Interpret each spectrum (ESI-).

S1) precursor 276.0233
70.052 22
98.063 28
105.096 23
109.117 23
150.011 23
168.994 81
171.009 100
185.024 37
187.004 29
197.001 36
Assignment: Tentative formulas, best first: C14H8ClFNO2- (score 0.18, explains 46%). Retention 11.6 min. Collision energy 77.

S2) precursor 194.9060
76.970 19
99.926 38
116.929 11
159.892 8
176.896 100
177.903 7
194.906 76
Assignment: Likely inorganic or metal-containing ion. Retention 11.6 min. Collision energy 77.

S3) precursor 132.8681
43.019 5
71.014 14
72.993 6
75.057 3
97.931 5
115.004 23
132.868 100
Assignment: No annotation. The spectrum may be mixed. Retention 11.6 min. Collision energy 77.

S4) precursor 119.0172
41.991 5
59.967 14
60.975 12 CHOS-
74.024 16
76.970 66 CHO2S-
87.113 6
101.007 7 C4H5OS-
119.017 100 precursor
Assignment: Best ion formula, uncertain: C4H7O2S-. Likely class: Sulfonyls. Retention 11.6 min. Collision energy 77.

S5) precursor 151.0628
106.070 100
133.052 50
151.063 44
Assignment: Best ion formula, uncertain: C6H7N4O-. A better scan would help confirm this. Some main peaks are unassigned, so the spectrum may be mixed. Retention 11.6 min. Collision energy 77.

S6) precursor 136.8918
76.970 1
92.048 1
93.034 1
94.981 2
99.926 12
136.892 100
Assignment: Likely inorganic or metal-containing ion. Retention 11.6 min. Collision energy 77.

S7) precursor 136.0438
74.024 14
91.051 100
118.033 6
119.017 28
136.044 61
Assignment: Best ion formula, uncertain: C4H10NO2S-. Retention 11.6 min. Collision energy 77.

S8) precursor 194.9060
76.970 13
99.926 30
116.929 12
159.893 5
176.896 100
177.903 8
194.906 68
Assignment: Likely inorganic or metal-containing ion. Retention 11.7 min. Collision energy 77.

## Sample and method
Species: Escherichia coli
Acquired on: Thermo Orbitrap Exploris 240
This injection: strain: clinical isolate; treatment: untreated growth control; time: 4 h; material: bacterial cell pellet
Data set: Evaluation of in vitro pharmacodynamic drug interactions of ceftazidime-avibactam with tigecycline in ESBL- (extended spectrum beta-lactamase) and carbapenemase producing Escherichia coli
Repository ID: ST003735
